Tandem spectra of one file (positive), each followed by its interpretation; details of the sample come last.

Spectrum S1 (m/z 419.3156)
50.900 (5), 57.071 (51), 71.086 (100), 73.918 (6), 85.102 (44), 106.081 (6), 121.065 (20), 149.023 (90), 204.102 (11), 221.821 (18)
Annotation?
Ion C26H43O4+, likely [M+H]+ of C26H42O4; structure open. Likely class: Benzene and substituted derivatives. Observed at 2.6 min.
Chance of each structure for C26H42O4 [M+H]+: Diisononyl phthalate, CC(C)CCCCCCOC(=O)c1ccccc1C(=O)OCCCCCCC(C)C (0.30) | Bis(3,5,5-trimethylhexyl) phthalate, CC(CCOC(=O)c1ccccc1C(=O)OCCC(C)CC(C)(C)C)CC(C)(C)C (0.05) | bis(2,4-dimethylheptyl) benzene-1,2-dicarboxylate, CCCC(C)CC(C)COC(=O)c1ccccc1C(=O)OCC(C)CC(C)CCC (0.03) | not listed (0.62)
Fragment ions: 149.023 = C8H5O3+ | 121.065 = C8H9O+ | 85.102 = C6H13+ | 71.086 = C5H11+ | 57.071 = C4H9+

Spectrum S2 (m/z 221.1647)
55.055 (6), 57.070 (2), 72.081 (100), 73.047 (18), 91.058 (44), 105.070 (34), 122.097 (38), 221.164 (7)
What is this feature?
[M+H]+ of C13H20N2O, probably 2-amino-3-methyl-N-(2-phenylethyl)butanamide, CC(C)C(N)C(=O)NCCc1ccccc1. Likely class: Carboxylic acids and derivatives. Observed at 2.6 min.
Chance of each structure for C13H20N2O [M+H]+: 2-amino-3-methyl-N-(2-phenylethyl)butanamide, CC(C)C(N)C(=O)NCCc1ccccc1 (0.72) | not listed (0.28)
Fragment ions: 221.164 = precursor | 122.097 = C8H12N+ (*NCCc1ccccc1) | 105.070 = C8H9+ (*CCc1ccccc1) | 72.081 = C4H10N+ valine immonium | 55.055 = C4H7+

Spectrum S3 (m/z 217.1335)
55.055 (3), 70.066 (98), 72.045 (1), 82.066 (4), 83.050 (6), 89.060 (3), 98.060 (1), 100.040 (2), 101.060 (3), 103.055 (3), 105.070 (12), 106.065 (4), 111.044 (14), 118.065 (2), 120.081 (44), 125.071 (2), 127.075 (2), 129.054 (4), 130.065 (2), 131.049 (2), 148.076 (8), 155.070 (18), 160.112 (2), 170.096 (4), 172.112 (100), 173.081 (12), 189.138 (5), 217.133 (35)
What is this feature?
Ion C13H17N2O+, likely [M+H]+ of C13H16N2O; structure open. Observed at 2.6 min.
Fragment ions: 217.133 = precursor | 189.138 = C12H17N2+ loss of CO | 172.112 = C12H14N+ loss of CH3NO | 148.076 = C9H10NO+ loss of C4H7N | 120.081 = C8H10N+ loss of C5H7NO | 105.070 = C8H9+ | 83.050 = C5H7O+ | 82.066 = C5H8N+ | 70.066 = C4H8N+

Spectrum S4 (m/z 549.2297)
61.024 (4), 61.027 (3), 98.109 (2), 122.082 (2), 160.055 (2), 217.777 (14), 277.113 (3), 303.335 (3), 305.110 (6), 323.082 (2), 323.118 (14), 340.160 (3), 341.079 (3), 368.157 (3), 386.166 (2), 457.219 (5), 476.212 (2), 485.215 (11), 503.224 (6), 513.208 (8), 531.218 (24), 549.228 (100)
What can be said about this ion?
Losses from the precursor: 2 H2O to 513.208, CH2O2 to 503.224, CH2O2 + H2O to 485.215. By mass alone: 122.082 C4H12NO3+. Observed at 2.6 min.

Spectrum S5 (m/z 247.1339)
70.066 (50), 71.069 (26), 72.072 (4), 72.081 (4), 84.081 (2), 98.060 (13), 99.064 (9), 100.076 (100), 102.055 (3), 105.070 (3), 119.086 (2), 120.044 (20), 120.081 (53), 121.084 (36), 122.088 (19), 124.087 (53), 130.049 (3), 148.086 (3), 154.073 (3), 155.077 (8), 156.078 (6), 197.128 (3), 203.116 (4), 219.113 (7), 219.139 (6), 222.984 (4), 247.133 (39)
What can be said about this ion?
By mass alone: 124.087 C6H10N3+, 100.076 C5H10NO+, 98.060 C5H8NO+, 70.066 C4H8N+. Observed at 2.6 min.

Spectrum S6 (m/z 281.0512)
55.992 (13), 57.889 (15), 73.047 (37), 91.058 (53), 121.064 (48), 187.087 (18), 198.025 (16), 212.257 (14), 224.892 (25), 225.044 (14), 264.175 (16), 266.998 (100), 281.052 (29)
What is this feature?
Reads as siloxane background ion. A better scan would help confirm this. Observed at 2.7 min.

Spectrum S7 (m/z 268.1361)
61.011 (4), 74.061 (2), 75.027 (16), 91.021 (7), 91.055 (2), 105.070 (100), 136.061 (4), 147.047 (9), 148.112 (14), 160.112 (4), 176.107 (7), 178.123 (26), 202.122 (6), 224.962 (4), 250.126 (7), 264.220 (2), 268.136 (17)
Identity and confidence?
Tentative composition C14H22NO2S+. Observed at 2.7 min.
Fragment ions: 268.136 = precursor | 250.126 = C14H20NOS+ loss of H2O | 202.122 = C13H16NO+ loss of CH6OS | 178.123 = C11H16NO+ loss of C3H6OS | 176.107 = C11H14NO+ loss of C3H8OS | 148.112 = C10H14N+ | 147.047 = C6H11O2S+ | 105.070 = C8H9+ | 91.021 = C3H7OS+ | 75.027 = C3H7S+

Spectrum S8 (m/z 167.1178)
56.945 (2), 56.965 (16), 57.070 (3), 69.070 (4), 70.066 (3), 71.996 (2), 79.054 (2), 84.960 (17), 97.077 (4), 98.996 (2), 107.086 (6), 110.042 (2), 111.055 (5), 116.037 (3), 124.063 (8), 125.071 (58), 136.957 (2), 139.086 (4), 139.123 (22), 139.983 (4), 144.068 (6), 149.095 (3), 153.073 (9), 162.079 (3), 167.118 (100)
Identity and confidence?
Ion C9H15N2O+, likely [M+H]+ of C9H14N2O; structure open. Observed at 2.7 min.
Chance of each structure for C9H14N2O [M+H]+: 3-Isobutyl-2-methoxypyrazine, COc1nccnc1CC(C)C (0.25) | not listed (0.75)
Fragment ions: 167.118 = precursor | 139.123 = C8H15N2+ loss of CO | 139.086 = C7H11N2O+ loss of C2H4 | 125.071 = C6H9N2O+ loss of C3H6 | 124.063 = C6H8N2O+• | 111.055 = C5H7N2O+ loss of C4H8 | 107.086 = C8H11+ loss of CH4N2O | 97.077 = C5H9N2+ loss of C4H6O | 79.054 = C6H7+ loss of C3H8N2O | 70.066 = C4H8N+ loss of C5H7NO | 69.070 = C5H9+ loss of C4H6N2O | 57.070 = C4H9+

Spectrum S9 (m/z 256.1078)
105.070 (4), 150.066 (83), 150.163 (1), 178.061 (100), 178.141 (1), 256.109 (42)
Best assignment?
Ion C14H14N3O2+, likely [M+H]+ of C14H13N3O2; structure open. A better scan would help confirm this. Observed at 2.7 min.
Chance of each structure for C14H13N3O2 [M+H]+: Cc1c(O)n2ncc(Cc3ccccc3)c2[nH]c1=O (0.17) | not listed (0.83)
Fragment ions: 256.109 = precursor | 178.061 = C8H8N3O2+ loss of C6H6 | 150.066 = C7H8N3O+

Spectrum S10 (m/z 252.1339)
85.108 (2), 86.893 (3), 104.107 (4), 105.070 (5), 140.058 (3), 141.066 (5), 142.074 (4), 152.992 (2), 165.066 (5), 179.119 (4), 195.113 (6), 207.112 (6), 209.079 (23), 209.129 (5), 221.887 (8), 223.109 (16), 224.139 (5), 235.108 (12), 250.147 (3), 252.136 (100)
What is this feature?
Ion C12H18N3O3+, likely [M+H]+ of C12H17N3O3; structure open. Observed at 2.7 min.
Fragment ions: 252.136 = precursor | 235.108 = C12H15N2O3+ loss of NH3 | 224.139 = C11H18N3O2+ loss of CO | 223.109 = C11H15N2O3+ loss of CH3N | 209.129 = C11H17N2O2+ loss of HNCO | 209.079 = C9H11N3O3+• | 195.113 = C10H15N2O2+ loss of C2H3NO | 179.119 = C10H15N2O+ loss of C2H3NO2 | 165.066 = C8H9N2O2+ loss of C4H9NO | 141.066 = C6H9N2O2+ | 140.058 = C6H8N2O2+• | 105.070 = C8H9+ | 104.107 = C5H14NO+

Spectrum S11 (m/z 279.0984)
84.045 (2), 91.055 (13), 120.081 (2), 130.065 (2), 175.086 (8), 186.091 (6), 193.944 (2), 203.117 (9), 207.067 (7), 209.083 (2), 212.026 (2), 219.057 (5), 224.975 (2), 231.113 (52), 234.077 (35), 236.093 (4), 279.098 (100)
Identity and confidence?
Losses from the precursor: CH3NO to 234.077. By mass alone: 91.055 C7H7+. Observed at 2.7 min.

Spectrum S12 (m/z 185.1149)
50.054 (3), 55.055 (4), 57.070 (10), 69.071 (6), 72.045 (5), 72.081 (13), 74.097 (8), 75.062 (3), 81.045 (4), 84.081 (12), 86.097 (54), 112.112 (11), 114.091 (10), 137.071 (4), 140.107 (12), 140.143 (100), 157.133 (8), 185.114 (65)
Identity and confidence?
By mass alone: 140.107 C8H14NO+, 114.091 C6H12NO+, 112.112 C7H14N+, 74.097 C4H12N+, 57.070 C4H9+. Observed at 2.7 min.

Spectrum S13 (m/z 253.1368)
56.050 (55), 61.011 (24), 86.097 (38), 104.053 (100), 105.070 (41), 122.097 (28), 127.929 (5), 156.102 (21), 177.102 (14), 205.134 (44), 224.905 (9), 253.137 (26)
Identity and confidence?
Ion C13H21N2OS+, likely [M+H]+ of C13H20N2OS; structure open. Likely class: Carboxylic acids and derivatives. Observed at 2.7 min.
Chance of each structure for C13H20N2OS [M+H]+: 2-amino-4-methylsulfanyl-N-(2-phenylethyl)butanamide, CSCCC(N)C(=O)NCCc1ccccc1 (0.28) | 2-amino-N-(2,6-dimethylphenyl)-4-methylsulfanylbutanamide, CSCCC(N)C(=O)Nc1c(C)cccc1C (0.10) | 2-amino-N-(4-ethylphenyl)-4-methylsulfanylbutanamide, CCc1ccc(NC(=O)C(N)CCSC)cc1 (0.07) | 2-amino-N-(3,5-dimethylphenyl)-4-methylsulfanylbutanamide, CSCCC(N)C(=O)Nc1cc(C)cc(C)c1 (0.04) | 2-amino-N-(2,3-dimethylphenyl)-4-methylsulfanylbutanamide, CSCCC(N)C(=O)Nc1cccc(C)c1C (0.03) | not listed (0.48)
Fragment ions: 253.137 = precursor | 205.134 = C12H17N2O+ loss of CH4S | 177.102 = C10H13N2O+ loss of C3H8S | 122.097 = C8H12N+ | 105.070 = C8H9+ | 104.053 = C4H10NS+ | 86.097 = C5H12N+ | 61.011 = C2H5S+ | 56.050 = C3H6N+

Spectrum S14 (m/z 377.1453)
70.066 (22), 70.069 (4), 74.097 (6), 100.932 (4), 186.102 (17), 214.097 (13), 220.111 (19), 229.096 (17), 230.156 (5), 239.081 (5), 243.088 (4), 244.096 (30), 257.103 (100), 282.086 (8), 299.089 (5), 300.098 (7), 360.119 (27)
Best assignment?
[M+H]+ of C17H20N4O6, probably Riboflavin, Cc1cc2nc3c(=O)[nH]c(=O)nc-3n(CC(O)C(O)C(O)CO)c2cc1C. Likely class: Pteridines and derivatives. Observed at 2.7 min.
Chance of each structure for C17H20N4O6 [M+H]+: Riboflavin, Cc1cc2nc3c(=O)[nH]c(=O)nc-3n(CC(O)C(O)C(O)CO)c2cc1C (0.79) | not listed (0.21)
Fragment ions: 360.119 = C17H18N3O6+ loss of NH3 | 300.098 = C15H14N3O4+ loss of C2H7NO2 | 244.096 = C14H14NO3+ | 243.088 = C12H11N4O2+ (*n1c2nc(=O)[nH]c(=O)c-2nc2cc(C)c(C)cc21) | 214.097 = C12H12N3O+ | 74.097 = C4H12N+ | 70.066 = C4H8N+

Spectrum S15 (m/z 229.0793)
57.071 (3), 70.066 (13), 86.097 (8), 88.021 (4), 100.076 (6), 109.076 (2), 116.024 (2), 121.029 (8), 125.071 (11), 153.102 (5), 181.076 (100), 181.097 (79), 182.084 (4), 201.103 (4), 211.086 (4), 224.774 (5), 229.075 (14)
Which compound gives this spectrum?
Losses from the precursor: CH4S to 181.076. By mass alone: 100.076 C5H10NO+. Observed at 2.8 min.

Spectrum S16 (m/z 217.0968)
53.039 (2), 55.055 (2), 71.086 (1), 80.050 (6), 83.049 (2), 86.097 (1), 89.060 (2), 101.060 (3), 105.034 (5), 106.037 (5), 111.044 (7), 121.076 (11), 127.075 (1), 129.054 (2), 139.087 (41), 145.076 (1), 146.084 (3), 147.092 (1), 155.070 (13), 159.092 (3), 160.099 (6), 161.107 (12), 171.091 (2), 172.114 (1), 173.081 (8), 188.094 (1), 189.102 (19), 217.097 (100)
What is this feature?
Ion C12H13N2O2+, likely [M+H]+ of C12H12N2O2; structure open. Observed at 2.8 min.
Fragment ions: 217.097 = precursor | 189.102 = C11H13N2O+ loss of CO | 171.091 = C11H11N2+ loss of CH2O2 | 161.107 = C10H13N2+ loss of C2O2 | 160.099 = C10H12N2+• | 159.092 = C10H11N2+ loss of C2H2O2 | 121.076 = C7H9N2+ loss of C5H4O2 | 111.044 = C6H7O2+ | 105.034 = C7H5O+ | 101.060 = C5H9O2+ | 83.049 = C5H7O+ | 80.050 = C5H6N+ | 55.055 = C4H7+

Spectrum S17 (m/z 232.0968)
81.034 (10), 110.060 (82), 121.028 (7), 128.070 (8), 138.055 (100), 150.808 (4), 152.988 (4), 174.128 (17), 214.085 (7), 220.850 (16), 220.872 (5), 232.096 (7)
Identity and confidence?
Ion C13H14NO3+, likely [M+H]+ of C13H13NO3; structure open. Observed at 2.8 min.
Chance of each structure for C13H13NO3 [M+H]+: C#CCCC(=O)NCC(=O)Oc1ccccc1 (in silico) (0.13) | O=C1NCCC=C1CC(=O)c1ccc(O)cc1 (0.12) | not listed (0.75)
Fragment ions: 232.096 = precursor | 138.055 = C7H8NO2+ loss of C6H6O | 128.070 = C6H10NO2+ | 121.028 = C7H5O2+ | 110.060 = C6H8NO+ | 81.034 = C5H5O+

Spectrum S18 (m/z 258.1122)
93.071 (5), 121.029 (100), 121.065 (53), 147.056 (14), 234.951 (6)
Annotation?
Ion formula C15H16NO3+; adduct and structure open. A better scan would help confirm this. Observed at 2.9 min.
Fragment ions: 121.065 = C8H9O+ | 121.029 = C7H5O2+ | 93.071 = C7H9+

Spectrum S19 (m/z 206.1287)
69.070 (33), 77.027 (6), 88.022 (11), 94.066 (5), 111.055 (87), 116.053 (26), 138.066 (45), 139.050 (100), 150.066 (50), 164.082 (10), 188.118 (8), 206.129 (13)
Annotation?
Ion C11H16N3O+, likely [M+H]+ of C11H15N3O; structure open. Observed at 2.9 min.
Chance of each structure for C11H15N3O [M+H]+: 5-methyl-N-[(E)-pent-3-enyl]pyrazine-2-carboxamide, CC=CCCNC(=O)c1cnc(C)cn1 (0.24) | N-(1-cyclopropylethyl)-5-methylpyrazine-2-carboxamide, Cc1cnc(C(=O)NC(C)C2CC2)cn1 (0.04) | not listed (0.72)
Fragment ions: 206.129 = precursor | 188.118 = C11H14N3+ loss of H2O | 164.082 = C8H10N3O+ loss of C3H6 | 150.066 = C7H8N3O+ loss of C4H8 | 138.066 = C6H8N3O+ loss of C5H8 | 111.055 = C5H7N2O+ loss of C6H9N | 94.066 = C6H8N+ | 69.070 = C5H9+

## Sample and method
Sample origin: Escherichia coli
Instrument: Q Exactive HF
Preparation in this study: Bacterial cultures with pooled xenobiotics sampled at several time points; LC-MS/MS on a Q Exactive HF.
Study design: Bacillus subtilis and Escherichia coli cultures were exposed to a pool of four xenobiotics (sulfamethoxazole, sulfadimethoxine, cyproconazole, asulam) to look for biotransformation products. Samples were taken over a time course, with a control run at each time point.
Method: Q Exactive HF
Time: time point 9
Project: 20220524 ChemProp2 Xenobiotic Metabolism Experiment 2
